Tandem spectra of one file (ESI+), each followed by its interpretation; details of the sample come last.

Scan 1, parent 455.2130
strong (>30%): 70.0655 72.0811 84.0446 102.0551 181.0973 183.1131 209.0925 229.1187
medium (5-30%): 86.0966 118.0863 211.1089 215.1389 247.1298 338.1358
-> Likely formula C20H30N4O8 ([M+H]+, ion C20H31N4O8+). Confidence 0.87. Retention 3.6 min.
Fragment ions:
70.0655 C4H8N+
72.0811 C4H10N+
84.0446 C4H6NO+
86.0966 C5H12N+
102.0551 C4H8NO2+
118.0863 C5H12NO2+
181.0973 C9H13N2O2+
183.1131 C9H15N2O2+
209.0925 C10H13N2O3+
211.1089 C10H15N2O3+
215.1389 C10H19N2O3+
229.1187 C10H17N2O4+
247.1298 C10H19N2O5+
338.1358 C15H20N3O6+
Candidates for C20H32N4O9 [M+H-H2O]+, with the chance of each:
0.10 CC(C)C(NC(=O)C(CCC(=O)O)NC(=O)C1CCCN1C(=O)C(N)CCC(=O)O)C(=O)O (in silico)
0.90 other

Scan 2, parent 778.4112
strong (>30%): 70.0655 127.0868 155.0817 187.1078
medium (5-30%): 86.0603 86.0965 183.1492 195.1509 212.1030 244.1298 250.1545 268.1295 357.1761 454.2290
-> Likely formula C35H55N9O11 ([M+H]+, ion C35H56N9O11+). Confidence 0.88. Retention 3.7 min.
Fragment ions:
70.0655 C4H8N+
86.0603 C4H8NO+
86.0965 C5H12N+
127.0868 C6H11N2O+
155.0817 C7H11N2O2+
183.1492 C10H19N2O+
187.1078 C8H15N2O3+
212.1030 C9H14N3O3+
250.1545 C13H20N3O2+
268.1295 C12H18N3O4+
Candidates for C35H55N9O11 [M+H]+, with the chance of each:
0.11 CC(C)CC(NC(=O)C1CCCN1C(=O)CN)C(=O)NCC(=O)N1CCCC1C(=O)N1CC(O)CC1C(=O)NCC(=O)N1CCCC1C(=O)NC(C)C(=O)O (in silico)
0.89 other

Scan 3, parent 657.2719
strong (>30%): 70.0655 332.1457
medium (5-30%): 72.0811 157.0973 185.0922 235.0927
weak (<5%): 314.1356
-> Tentative composition C27H41N6O13+. Confidence 0.52. Retention 3.7 min.
Fragment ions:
70.0655 C4H8N+
72.0811 C4H10N+
157.0973 C7H13N2O2+
185.0922 C8H13N2O3+
235.0927 C8H15N2O6+
314.1356 C13H20N3O6+
332.1457 C13H22N3O7+

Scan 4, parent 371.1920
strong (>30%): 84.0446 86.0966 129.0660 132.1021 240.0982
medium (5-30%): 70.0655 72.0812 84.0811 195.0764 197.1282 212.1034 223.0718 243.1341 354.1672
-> Likely formula C16H26N4O6 ([M+H]+, ion C16H27N4O6+). Confidence 0.82. Retention 3.8 min.
Fragment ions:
70.0655 C4H8N+
72.0812 C4H10N+
84.0446 C4H6NO+
84.0811 C5H10N+
86.0966 C5H12N+
129.0660 C5H9N2O2+
132.1021 C6H14NO2+
195.0764 C9H11N2O3+
197.1282 C10H17N2O2+
212.1034 C9H14N3O3+
223.0718 C10H11N2O4+
240.0982 C10H14N3O4+
243.1341 C11H19N2O4+
354.1672 C16H24N3O6+ loss of NH3
Candidates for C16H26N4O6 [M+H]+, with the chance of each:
0.09 CC(C)CC(NC(=O)C(CCC(N)=O)NC(=O)C1CCC(=O)N1)C(=O)O (in silico)
0.03 CCC(C)C(NC(=O)C(CCC(N)=O)NC(=O)C1CCC(=O)N1)C(=O)O (in silico)
0.88 other

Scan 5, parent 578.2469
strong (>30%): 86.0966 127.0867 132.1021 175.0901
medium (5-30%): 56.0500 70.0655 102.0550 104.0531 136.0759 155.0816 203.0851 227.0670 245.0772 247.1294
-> Likely formula C23H39N5O10S ([M+H]+, ion C23H40N5O10S+). A better scan would help confirm this. Confidence 0.83. Retention 3.6 min.
Fragment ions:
56.0500 C3H6N+
70.0655 C4H8N+
86.0966 C5H12N+
102.0550 C4H8NO2+
104.0531 C4H10NS+
127.0867 C6H11N2O+
132.1021 C6H14NO2+
136.0759 C8H10NO+
155.0816 C7H11N2O2+
175.0901 C7H15N2OS+
227.0670 C9H11N2O5+
245.0772 C9H13N2O6+
247.1294 C10H19N2O5+

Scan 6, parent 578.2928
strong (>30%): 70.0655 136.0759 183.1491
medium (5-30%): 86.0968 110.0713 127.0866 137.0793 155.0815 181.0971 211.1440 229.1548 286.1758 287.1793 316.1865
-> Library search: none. Candidate ion formulas, none certain: C25H44N3O12+ 0.57. If right, neutral C25H43N3O12, [M+H]+. Assuming C25H44N3O12+: assigned ions: 316.1865 C14H26N3O5+, 287.1793 C22H23+, 286.1758 C13H24N3O4+, 229.1548 C11H21N2O3+, 211.1440 C11H19N2O2+, 183.1491 C10H19N2O+, 181.0971 C9H13N2O2+, 155.0815 C7H11N2O2+, 136.0759 C8H10NO+, 127.0866 C6H11N2O+, 110.0713 C5H8N3+, 86.0968 C5H12N+, 70.0655 C4H8N+. Retention 3.7 min.

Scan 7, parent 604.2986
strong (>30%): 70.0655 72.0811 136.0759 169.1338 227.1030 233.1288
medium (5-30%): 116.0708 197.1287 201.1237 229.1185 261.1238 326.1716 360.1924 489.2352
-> Likely beta-casochemotide-1, CC(C)C(NC(=O)C1CCCN1C(=O)C(N)Cc1ccc(O)cc1)C(=O)NC(CCC(=O)O)C(=O)N1CCCC1C(=O)O or a close isomer (C29H41N5O9, [M+H]+). Class: Polypeptides. Confidence 0.77. Retention 3.8 min.
Fragment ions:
70.0655 C4H8N+
72.0811 C4H10N+
116.0708 C5H10NO2+
136.0759 C8H10NO+
169.1338 C9H17N2O+
197.1287 C10H17N2O2+
201.1237 C9H17N2O3+
227.1030 C10H15N2O4+
229.1185 C10H17N2O4+
233.1288 C13H17N2O2+
261.1238 C14H17N2O3+
326.1716 C15H24N3O5+
360.1924 C19H26N3O4+
489.2352 C24H33N4O7+
Candidates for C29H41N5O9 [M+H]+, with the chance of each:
0.77 beta-casochemotide-1, CC(C)C(NC(=O)C1CCCN1C(=O)C(N)Cc1ccc(O)cc1)C(=O)NC(CCC(=O)O)C(=O)N1CCCC1C(=O)O
0.23 other

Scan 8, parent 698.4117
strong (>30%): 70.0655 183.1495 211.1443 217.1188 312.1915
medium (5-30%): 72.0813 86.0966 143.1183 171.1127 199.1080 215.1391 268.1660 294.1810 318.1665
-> Likely formula C32H55N7O10 ([M+H]+, ion C32H56N7O10+). Confidence 0.84. Retention 3.7 min.
Fragment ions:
70.0655 C4H8N+
72.0813 C4H10N+
86.0966 C5H12N+
143.1183 C7H15N2O+
171.1127 C8H15N2O2+
183.1495 C10H19N2O+
199.1080 C9H15N2O3+
211.1443 C11H19N2O2+
215.1391 C10H19N2O3+
217.1188 C9H17N2O4+
268.1660 C13H22N3O3+
294.1810 C15H24N3O3+
312.1915 C15H26N3O4+

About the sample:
MS platform: Q Exactive
Preparation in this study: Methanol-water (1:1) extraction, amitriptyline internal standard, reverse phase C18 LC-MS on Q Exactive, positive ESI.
Sample: setting: anaerobic; treatment: reference chemical mix; extract: methanol-water (1:1); method: C18 reverse phase, positive ESI, Q Exactive; time: 12 h; medium: diluted BHI; run type: medium control
Dataset: Bacteroides thetaiotaomicron
